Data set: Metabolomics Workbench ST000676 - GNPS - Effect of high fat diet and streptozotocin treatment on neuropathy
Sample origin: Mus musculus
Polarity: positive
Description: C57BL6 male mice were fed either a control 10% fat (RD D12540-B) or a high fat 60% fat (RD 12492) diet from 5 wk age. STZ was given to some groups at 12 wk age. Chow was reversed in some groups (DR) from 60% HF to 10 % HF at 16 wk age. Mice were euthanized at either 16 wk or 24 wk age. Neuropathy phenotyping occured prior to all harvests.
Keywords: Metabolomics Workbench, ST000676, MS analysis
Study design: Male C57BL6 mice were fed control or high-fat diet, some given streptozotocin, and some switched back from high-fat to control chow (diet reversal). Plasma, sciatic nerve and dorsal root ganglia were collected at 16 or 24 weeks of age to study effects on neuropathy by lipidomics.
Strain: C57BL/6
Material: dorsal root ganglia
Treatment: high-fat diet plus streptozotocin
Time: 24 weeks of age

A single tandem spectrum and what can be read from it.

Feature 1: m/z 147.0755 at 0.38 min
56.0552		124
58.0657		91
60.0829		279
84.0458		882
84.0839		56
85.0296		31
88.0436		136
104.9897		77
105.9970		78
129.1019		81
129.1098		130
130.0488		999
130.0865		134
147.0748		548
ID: The ion is C5H11N2O3+. A better scan would help confirm this.
